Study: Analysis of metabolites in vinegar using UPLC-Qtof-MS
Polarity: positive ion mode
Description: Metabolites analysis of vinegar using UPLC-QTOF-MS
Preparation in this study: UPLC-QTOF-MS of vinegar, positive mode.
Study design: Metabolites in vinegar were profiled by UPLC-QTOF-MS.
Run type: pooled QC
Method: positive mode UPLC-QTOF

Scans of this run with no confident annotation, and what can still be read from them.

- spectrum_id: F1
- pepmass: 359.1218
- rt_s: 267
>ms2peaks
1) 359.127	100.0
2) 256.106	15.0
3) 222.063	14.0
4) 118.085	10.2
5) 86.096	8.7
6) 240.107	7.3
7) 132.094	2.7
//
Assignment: Fragments with one fitting formula: 118.085 C5H12NO2+, 86.096 C5H12N+. Commonly read as 86.096 (leucine or isoleucine immonium), though other structures fit. Formula candidates: C18H19N2O6+ (score 0.34, explains 100%). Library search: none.

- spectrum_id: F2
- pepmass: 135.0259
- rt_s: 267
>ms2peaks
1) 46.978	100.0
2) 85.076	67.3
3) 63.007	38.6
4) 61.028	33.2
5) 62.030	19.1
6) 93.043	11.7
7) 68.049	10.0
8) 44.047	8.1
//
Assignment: No confident formula. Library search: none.

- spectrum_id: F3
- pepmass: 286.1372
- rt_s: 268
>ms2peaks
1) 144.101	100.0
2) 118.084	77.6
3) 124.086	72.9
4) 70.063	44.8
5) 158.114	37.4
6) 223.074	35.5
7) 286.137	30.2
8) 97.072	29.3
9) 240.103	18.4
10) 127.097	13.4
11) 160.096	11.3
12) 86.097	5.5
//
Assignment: Neutral losses: C6H10O5 to 124.086. Fragments with one fitting formula: 118.084 C5H12NO2+, 86.097 C5H12N+, 70.063 C4H8N+. Commonly read as 70.063 (proline immonium), though other structures fit. Formula candidates: C12H20N3O5+ (score 0.19, explains 67%). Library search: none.

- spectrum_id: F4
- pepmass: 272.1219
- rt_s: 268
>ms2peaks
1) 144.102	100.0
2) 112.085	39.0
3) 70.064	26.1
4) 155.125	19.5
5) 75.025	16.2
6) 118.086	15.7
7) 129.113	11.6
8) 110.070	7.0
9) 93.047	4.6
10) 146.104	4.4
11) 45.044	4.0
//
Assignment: Fragments with one fitting formula: 118.086 C5H12NO2+, 70.064 C4H8N+. Commonly read as 70.064 (proline immonium), though other structures fit. Formula candidates: C11H18N3O5+ (score 0.28, explains 75%). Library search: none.

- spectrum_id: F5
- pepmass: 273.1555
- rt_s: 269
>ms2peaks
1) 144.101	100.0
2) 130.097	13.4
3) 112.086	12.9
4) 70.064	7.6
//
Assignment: Fragments with one fitting formula: 70.064 C4H8N+. Formula candidates: C11H21N4O4+ (score 0.27, explains 100%). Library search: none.

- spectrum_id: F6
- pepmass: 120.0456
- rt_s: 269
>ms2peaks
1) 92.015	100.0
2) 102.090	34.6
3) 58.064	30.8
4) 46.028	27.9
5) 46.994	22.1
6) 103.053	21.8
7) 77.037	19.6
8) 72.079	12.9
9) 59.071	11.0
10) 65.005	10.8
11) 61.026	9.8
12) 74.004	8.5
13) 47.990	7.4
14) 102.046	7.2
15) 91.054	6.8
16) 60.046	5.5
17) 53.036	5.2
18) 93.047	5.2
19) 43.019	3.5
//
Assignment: Neutral losses: C2H4 to 92.015. Fragments with one fitting formula: 72.079 C4H10N+, 58.064 C3H8N+. No confident formula. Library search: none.

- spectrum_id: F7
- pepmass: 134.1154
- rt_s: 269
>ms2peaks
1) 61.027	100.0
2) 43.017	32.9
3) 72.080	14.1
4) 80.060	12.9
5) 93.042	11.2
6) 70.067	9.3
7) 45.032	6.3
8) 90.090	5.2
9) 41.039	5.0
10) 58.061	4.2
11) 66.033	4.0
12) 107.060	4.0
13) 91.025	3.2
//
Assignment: Ion formula probably C6H16NO2+. This spectrum alone may not be enough to confirm it. Estimated probability 0.59.
Chance of each structure for C6H16NO2 [M]+: bis(2-hydroxyethyl)-dimethylazanium, C[N+](C)(CCO)CCO (0.25); none of these (0.75)
Fragment ions: 90.090: C4H12NO+; 72.080: C4H10N+; 61.027: C2H5O2+; 45.032: C2H5O+; 43.017: C2H3O+; 41.039: C3H5+

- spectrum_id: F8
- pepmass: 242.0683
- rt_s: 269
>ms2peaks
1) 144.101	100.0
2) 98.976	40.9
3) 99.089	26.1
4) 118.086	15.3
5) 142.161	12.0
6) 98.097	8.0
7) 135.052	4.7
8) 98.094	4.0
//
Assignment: Fragments with one fitting formula: 118.086 C5H12NO2+, 98.097 C6H12N+. Formula candidates: C7H16NO6S+ (score 0.45, explains 72%). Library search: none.
